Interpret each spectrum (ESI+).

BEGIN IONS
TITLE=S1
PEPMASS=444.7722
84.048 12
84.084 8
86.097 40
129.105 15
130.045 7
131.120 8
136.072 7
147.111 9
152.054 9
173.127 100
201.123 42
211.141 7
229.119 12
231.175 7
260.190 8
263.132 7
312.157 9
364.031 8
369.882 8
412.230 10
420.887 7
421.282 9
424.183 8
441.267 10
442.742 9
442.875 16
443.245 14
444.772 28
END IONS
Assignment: By mass alone: 86.097 C5H12N+. Commonly read as 86.097 (leucine or isoleucine immonium), though other structures fit. No formula scored well. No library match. Retention 2.2 min.

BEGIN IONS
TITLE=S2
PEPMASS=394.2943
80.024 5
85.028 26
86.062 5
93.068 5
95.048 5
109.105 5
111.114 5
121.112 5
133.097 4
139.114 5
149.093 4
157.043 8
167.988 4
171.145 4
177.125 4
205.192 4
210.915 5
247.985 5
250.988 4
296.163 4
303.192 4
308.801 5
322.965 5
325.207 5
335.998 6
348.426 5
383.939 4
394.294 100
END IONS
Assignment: Ion formula probably C23H40NO4+. Retention 3.5 min.

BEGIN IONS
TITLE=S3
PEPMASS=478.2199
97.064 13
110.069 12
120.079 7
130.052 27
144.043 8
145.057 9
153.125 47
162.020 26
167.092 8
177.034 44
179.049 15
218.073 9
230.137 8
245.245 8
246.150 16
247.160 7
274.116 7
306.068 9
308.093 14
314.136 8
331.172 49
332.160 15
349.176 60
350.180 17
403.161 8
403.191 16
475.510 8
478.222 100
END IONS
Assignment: Precursor loses C5H7NO3 to 349.176, C6H10O4 to 332.160. By mass alone: 120.079 C8H10N+. No formula scored well. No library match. Retention 2.2 min.

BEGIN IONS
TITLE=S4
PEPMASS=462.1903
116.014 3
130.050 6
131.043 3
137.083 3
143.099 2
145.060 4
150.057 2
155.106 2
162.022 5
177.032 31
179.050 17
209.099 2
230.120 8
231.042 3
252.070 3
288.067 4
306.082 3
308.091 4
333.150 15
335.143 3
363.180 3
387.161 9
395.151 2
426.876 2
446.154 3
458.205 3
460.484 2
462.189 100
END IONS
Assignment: By mass alone: 155.106 C9H15O2+, 145.060 C5H9N2O3+, 130.050 C5H8NO3+. No formula scored well. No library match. Retention 2.3 min.

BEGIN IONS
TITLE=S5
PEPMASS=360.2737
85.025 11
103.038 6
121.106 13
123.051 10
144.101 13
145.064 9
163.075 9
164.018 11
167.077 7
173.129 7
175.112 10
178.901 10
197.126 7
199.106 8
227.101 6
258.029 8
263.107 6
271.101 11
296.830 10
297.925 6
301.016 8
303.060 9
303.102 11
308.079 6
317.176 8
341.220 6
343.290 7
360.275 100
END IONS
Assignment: Ion formula probably C19H38NO5+. Retention 2.8 min.

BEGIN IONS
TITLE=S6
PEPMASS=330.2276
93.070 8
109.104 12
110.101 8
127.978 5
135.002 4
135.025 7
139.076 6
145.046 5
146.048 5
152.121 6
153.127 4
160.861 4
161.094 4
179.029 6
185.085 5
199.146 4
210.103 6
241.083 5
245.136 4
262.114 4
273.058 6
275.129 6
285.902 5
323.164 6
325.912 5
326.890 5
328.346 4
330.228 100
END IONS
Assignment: By mass alone: 153.127 C10H17O+, 93.070 C7H9+. No formula scored well. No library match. Retention 2.4 min.

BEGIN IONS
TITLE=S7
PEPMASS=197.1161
93.067 2
105.035 2
107.087 4
111.984 2
116.928 2
117.070 5 C9H9+
120.025 2
121.049 3
128.985 2
132.958 2
133.100 10 C10H13+
135.117 8 C10H15+
137.132 2
150.972 2
152.973 2
155.044 2
155.976 8
156.976 2
161.095 3 C11H13O+
166.058 3
168.023 2
173.984 26
174.989 5
179.106 35 C11H15O2+
185.047 3
191.996 4
195.041 3
197.117 100 C11H17O3+ precursor
END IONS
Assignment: [M+H]+ of C11H16O3; best candidate, uncertain: Loliolide, CC1(C)CC(O)CC2(C)OC(=O)C=C12. Estimated probability 0.56. Retention 2.2 min.
Chance of each structure for C11H16O3 [M+H]+: Loliolide, CC1(C)CC(O)CC2(C)OC(=O)C=C12 0.56; CC1(C)CC(O)CC2(C)OC1=CC2=O 0.13; other 0.31

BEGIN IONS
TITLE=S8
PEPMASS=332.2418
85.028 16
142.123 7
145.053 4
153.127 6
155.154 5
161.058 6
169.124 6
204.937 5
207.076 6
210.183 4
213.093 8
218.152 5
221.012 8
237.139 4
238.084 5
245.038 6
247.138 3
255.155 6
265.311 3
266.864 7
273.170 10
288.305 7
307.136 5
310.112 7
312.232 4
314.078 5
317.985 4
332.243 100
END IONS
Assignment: By mass alone: 155.154 C9H19N2+, 153.127 C10H17O+, 85.028 C4H5O2+. No formula scored well. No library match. Retention 2.5 min.

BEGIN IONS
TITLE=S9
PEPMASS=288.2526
83.085 5 C6H11+
88.073 13
90.024 4
95.088 5
106.086 51 C4H12NO2+
107.088 5
107.924 3
151.981 4
159.088 3
168.006 6
174.960 2
187.115 6
188.114 3
189.839 6
203.020 3
226.212 2
227.200 26 C14H27O2+
230.137 4
237.148 3
242.113 3
266.931 5
267.995 6
270.235 9
274.792 6
279.002 4
285.842 5
288.253 100 C16H34NO3+ precursor
END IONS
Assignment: [M+H]+ of C16H33NO3; a weak lead is Lauryl diethanolamide, CCCCCCCCCCCC(=O)N(CCO)CCO or something close to it. Likely class: Fatty Acyls. Estimated probability 0.56. Retention 3.6 min.
Chance of each structure for C16H33NO3 [M+H]+: Lauryl diethanolamide, CCCCCCCCCCCC(=O)N(CCO)CCO 0.56; other 0.44

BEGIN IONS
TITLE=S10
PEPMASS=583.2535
159.068 4
159.089 5
169.079 6
208.910 6
216.852 5
226.165 5
238.116 5
267.108 5 C11H15N4O4+
268.124 6 C21H16+•
282.135 5 C17H18N2O2+•
285.816 5
293.139 6
297.121 44 C17H17N2O3+
298.125 13
309.129 4 C14H19N3O5+•
391.140 6
396.064 5
423.210 7
436.182 7 C24H26N3O5+
442.928 6
447.124 4
450.211 9 C26H30N2O5+•
465.237 6
493.687 4
521.253 5 C32H33N4O3+
541.062 5
567.224 6 C32H31N4O6+
583.251 100 C33H35N4O6+ precursor
END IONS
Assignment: Ion formula probably C33H35N4O6+. Estimated probability 0.57. Retention 3.1 min.

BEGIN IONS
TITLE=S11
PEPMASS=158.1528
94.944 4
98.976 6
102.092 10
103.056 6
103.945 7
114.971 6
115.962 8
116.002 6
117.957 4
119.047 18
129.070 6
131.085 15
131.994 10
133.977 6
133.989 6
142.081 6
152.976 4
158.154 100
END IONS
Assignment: Ion formula probably C9H20NO+. This scan alone may not settle the call. Retention 3.0 min.

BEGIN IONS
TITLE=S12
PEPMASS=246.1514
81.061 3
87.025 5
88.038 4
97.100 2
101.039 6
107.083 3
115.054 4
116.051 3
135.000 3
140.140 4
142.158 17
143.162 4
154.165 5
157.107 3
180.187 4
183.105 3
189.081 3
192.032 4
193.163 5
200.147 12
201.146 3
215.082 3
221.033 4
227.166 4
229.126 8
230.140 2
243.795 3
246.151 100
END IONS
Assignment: Ion formula probably C12H24NO2S+. Retention 2.8 min.

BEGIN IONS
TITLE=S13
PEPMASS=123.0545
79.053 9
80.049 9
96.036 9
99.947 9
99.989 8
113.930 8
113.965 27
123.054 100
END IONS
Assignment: Ion formula probably C6H7N2O+. This spectrum alone may not be enough to confirm it. Retention 3.6 min.

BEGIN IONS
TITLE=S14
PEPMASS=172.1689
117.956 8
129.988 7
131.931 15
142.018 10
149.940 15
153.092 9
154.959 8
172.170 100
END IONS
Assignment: Ion formula probably C10H22NO+. Retention 3.0 min.

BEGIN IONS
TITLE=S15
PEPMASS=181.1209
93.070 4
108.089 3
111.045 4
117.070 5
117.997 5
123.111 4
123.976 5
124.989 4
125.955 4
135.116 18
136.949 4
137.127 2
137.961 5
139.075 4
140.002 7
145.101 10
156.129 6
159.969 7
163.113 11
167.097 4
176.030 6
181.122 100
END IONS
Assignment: Composition C11H17O2+; not identified further. This scan alone may not settle the call. Retention 2.9 min.

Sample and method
Sample origin: Mus musculus
Mass spectrometer: Bruker impact HD (Q-TOF)
Sample metadata: time: embryonic day 15.5
Title: Maternal and fetal metabolites during MIA (mosue) E15.5
